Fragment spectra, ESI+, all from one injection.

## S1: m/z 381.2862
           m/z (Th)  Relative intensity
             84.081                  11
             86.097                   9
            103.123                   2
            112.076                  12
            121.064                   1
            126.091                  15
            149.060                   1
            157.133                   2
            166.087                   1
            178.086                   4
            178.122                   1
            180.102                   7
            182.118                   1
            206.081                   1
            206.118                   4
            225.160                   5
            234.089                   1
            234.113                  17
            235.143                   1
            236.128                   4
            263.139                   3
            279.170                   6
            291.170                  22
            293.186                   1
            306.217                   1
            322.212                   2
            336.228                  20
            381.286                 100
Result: Mass differences fit C2H7N to 336.228. Small ions: 126.091 C7H12NO+, 112.076 C6H10NO+, 103.123 C5H15N2+, 86.097 C5H12N+, 84.081 C5H10N+. Often a marker: 86.097 (leucine or isoleucine immonium), 84.081 (lysine or pipecolate immonium); isomers are possible. Candidate ion formulas, none certain: C20H37N4O3+ 0.17. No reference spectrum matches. RT 15.5 min.

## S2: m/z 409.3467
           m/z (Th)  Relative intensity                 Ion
             81.070                  10             C6H9+
             83.086                 100            C6H11+
             97.101                   6            C7H13+
             97.900                   5
            119.086                   8            C9H11+
            183.117                   6           C14H15+
            237.110                   9
            279.120                   7
            293.225                   7
            295.151                  10
            351.179                   8
Result: Tentative composition C29H45O+. RT 14.9 min.
Candidates for C29H44O [M+H]+, with the chance of each: 2,3,4,5-tetracyclohexylcyclopenta-2,4-dien-1-one, O=C1C(C2CCCCC2)=C(C2CCCCC2)C(C2CCCCC2)=C1C1CCCCC1: 0.15 | CCC(CCC(C)C1CCC2C3C=CC4=CC(=O)CCC4(C)C3CCC12C)=C(C)C: 0.04 | something else: 0.81

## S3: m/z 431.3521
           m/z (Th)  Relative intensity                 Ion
             71.086                   8            C5H11+
             81.070                   8             C6H9+
             93.088                   3
             95.085                  12            C7H11+
            109.102                   5            C8H13+
            123.080                   4           C8H11O+
            123.117                   4
            137.060                  17           C8H9O2+
            151.076                  35          C9H11O2+
            165.053                   4
            165.091                  13         C10H13O2+
            167.070                 100          C9H11O3+
            175.076                   6         C11H11O2+
            179.070                   5         C10H11O3+
            181.086                   4
            187.058                   3
            189.092                   5         C12H13O2+
            193.085                   7         C11H13O3+
            207.102                  18         C12H15O3+
            209.943                   3
            221.117                   4         C13H17O3+
            228.274                   3
            234.012                   4
            267.041                   3
            431.353                  41 C28H47O3+ precursor
Result: Tentative composition C28H47O3+. This scan alone may not settle the call. RT 14.9 min.

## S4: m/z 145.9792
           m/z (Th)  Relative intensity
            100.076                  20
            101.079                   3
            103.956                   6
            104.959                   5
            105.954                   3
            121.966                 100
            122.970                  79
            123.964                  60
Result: Reads as inorganic or metal-containing ion. RT 15.3 min.

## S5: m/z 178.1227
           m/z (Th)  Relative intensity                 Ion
             91.054                  49 C7H7+ (C4H9NO lost)
            119.049                  87 C8H7O+ (C3H9N lost)
            178.123                 100 C11H16NO+ precursor
Result: The ion is C11H16NO+. RT 15.3 min.
Candidates for C11H16NO [M]+, with the chance of each: trimethyl(phenacyl)azanium, C[N+](C)(C)CC(=O)c1ccccc1: 0.28 | (2-formylphenyl)methyl-trimethylazanium, C[N+](C)(C)Cc1ccccc1C=O: 0.18 | [(E)-2-(4-hydroxyphenyl)ethenyl]-trimethylazanium, C[N+](C)(C)C=Cc1ccc(O)cc1: 0.13 | trimethyl-(4-methylbenzoyl)azanium, Cc1ccc(C(=O)[N+](C)(C)C)cc1: 0.05 | something else: 0.36

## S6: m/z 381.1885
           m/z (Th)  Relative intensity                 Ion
             83.975                   5
            105.850                   6
            121.062                   9         C6H10NaO+
            123.042                  12         C5H8NaO2+
            168.898                   7
            169.016                   6
            179.104                   8        C9H16NaO2+
            209.078                  24        C9H14NaO4+
            381.189                 100 C18H30NaO7+ precursor
Result: C18H30NaO7+; most likely C18H30O7 as [M+Na]+. No structure assigned. This scan alone may not settle the call. RT 15.2 min.

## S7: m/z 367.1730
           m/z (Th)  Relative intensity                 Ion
            105.925                   6
            123.041                  26         C5H8NaO2+
            123.117                   6            C9H15+
            125.021                   8         C4H6NaO3+
            131.022                   5
            153.819                   7
            181.082                  10
            206.015                   6
            209.078                  13        C9H14NaO4+
            237.111                  13       C11H18NaO4+
            265.141                  14       C13H22NaO4+
            279.156                   9 C14H24NaO4+ (C3H4O3 lost)
            293.139                   9 C16H21O5+ (CH7NaO2 lost)
            367.173                 100 C17H28NaO7+ precursor
Result: Tentative composition C17H28NaO7+. This scan alone may not settle the call. RT 14.9 min.

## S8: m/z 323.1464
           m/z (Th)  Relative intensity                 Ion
             99.938                   6
            114.062                   6
            145.102                   7           C11H13+
            265.104                  12 C12H18NaO5+ (C3H6O lost)
            311.195                   6
            323.147                 100 C15H24NaO6+ precursor
Result: Tentative composition C15H24NaO6+. RT 15.2 min.

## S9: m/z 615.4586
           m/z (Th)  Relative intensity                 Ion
             75.042                   4
            175.931                   6
            236.139                   4
            243.981                   4
            250.010                   5
            335.219                  28       C18H32NaO4+
            480.495                   5
            615.462                 100 C36H64NaO6+ precursor
Result: Tentative composition C36H64NaO6+. RT 15.1 min.

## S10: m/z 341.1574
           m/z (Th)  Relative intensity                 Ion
            123.042                   4         C5H8NaO2+
            169.113                   3
            183.062                  19        C7H12NaO4+
            190.988                   4
            197.079                   8        C8H14NaO4+
            209.079                  28        C9H14NaO4+
            277.971                   4
            341.157                 100 C15H26NaO7+ precursor
Result: Tentative composition C15H26NaO7+. RT 14.8 min.

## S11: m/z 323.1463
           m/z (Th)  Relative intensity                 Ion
             97.972                   4
            122.950                   6
            139.161                   4
            144.006                   6          C5H4O5+•
            183.835                   5
            209.080                   5         C11H13O4+
            235.131                   7 C12H20NaO3+ (C3H4O3 lost)
            265.104                  19 C12H18NaO5+ (C3H6O lost)
            323.146                 100 C15H24NaO6+ precursor
Result: Tentative composition C15H24NaO6+. RT 14.9 min.

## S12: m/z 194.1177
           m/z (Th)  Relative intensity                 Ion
            107.049                  12 C7H7O+ (C4H9NO lost)
            135.044                  93 C8H7O2+ (C3H9N lost)
            194.118                 100 C11H16NO2+ precursor
Result: The ion is C11H16NO2+. RT 15.3 min.

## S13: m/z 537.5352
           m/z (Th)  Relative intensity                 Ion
            281.295                  31         C18H37N2+
            282.279                 100         C18H36NO+
            299.305                  23        C18H39N2O+
            537.538                   5 C34H69N2O2+ precursor
Result: [M+H]+ of C34H68N2O2; probably N-[2-(hexadecanoylamino)ethyl]hexadecanamide, CCCCCCCCCCCCCCCC(=O)NCCNC(=O)CCCCCCCCCCCCCCC or a near isomer. RT 14.9 min.
Candidates for C34H68N2O2 [M+H]+, with the chance of each: N-[2-(hexadecanoylamino)ethyl]hexadecanamide, CCCCCCCCCCCCCCCC(=O)NCCNC(=O)CCCCCCCCCCCCCCC: 0.73 | 2-hexyl-N-[2-(2-hexyldecanoylamino)ethyl]decanamide, CCCCCCCCC(CCCCCC)C(=O)NCCNC(=O)C(CCCCCC)CCCCCCCC: 0.04 | something else: 0.23

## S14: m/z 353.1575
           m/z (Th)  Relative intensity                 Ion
             81.070                   8             C6H9+
             83.086                   5            C6H11+
             90.055                  48
             95.085                   6            C7H11+
            119.085                   5            C9H11+
            165.213                   5
            209.079                  21        C9H14NaO4+
            247.130                   6       C13H20NaO3+
            265.141                  21 C13H22NaO4+ (C3H4O3 lost)
            353.157                 100 C16H26NaO7+ precursor
Result: C16H26NaO7+; most likely C16H26O7 as [M+Na]+. No structure assigned. This scan alone may not settle the call. RT 14.7 min.

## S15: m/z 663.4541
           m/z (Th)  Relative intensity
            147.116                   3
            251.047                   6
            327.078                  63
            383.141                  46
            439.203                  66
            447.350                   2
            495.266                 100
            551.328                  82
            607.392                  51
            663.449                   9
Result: Mass differences fit C4H8 to 607.392. Candidate ion formulas, none certain: C42H64O4P+ 0.56. The first would be C42H63O4P as [M+H]+. Under C42H64O4P+: assigned ions: 607.392 C38H56O4P+, 551.328 C34H48O4P+, 495.266 C30H40O4P+, 439.203 C26H32O4P+, 383.141 C22H24O4P+, 327.078 C18H16O4P+, 251.047 C12H12O4P+. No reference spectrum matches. RT 14.6 min.

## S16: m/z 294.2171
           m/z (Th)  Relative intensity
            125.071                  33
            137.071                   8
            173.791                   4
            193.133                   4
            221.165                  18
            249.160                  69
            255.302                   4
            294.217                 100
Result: Mass differences fit C2H7N to 249.160. Candidate ion formulas, none certain: C16H28N3O2+ 0.76. Under C16H28N3O2+: fragments: 249.160 C14H21N2O2+, 221.165 C13H21N2O+, 193.133 C11H17N2O+, 137.071 C7H9N2O+, 125.071 C6H9N2O+. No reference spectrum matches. RT 15.0 min.

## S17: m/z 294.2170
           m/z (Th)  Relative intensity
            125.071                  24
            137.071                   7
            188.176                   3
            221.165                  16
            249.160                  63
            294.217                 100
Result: Mass differences fit C2H7N to 249.160. Candidate ion formulas, none certain: C16H28N3O2+ 0.79. Under C16H28N3O2+: assigned ions: 249.160 C14H21N2O2+, 221.165 C13H21N2O+, 188.176 C9H22N3O+, 137.071 C7H9N2O+, 125.071 C6H9N2O+. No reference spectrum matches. RT 14.6 min.

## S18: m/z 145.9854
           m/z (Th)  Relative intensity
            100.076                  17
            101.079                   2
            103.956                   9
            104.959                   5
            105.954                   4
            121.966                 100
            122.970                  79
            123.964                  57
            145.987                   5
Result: Reads as inorganic or metal-containing ion. RT 15.3 min.

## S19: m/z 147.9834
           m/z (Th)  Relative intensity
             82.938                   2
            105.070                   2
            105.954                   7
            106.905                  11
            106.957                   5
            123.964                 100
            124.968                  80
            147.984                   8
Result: Reads as inorganic or metal-containing ion. RT 15.3 min.

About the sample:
Source: Ampelomyces
Mass spectrometer: Q Exactive
Material: fungal Mycelia
Extract: methanol-water (1:1)
Time: 1 month
Method: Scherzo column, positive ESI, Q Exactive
Data set: Tomato Endophyte Positive Mode
Tags: Tomato, Endophyte
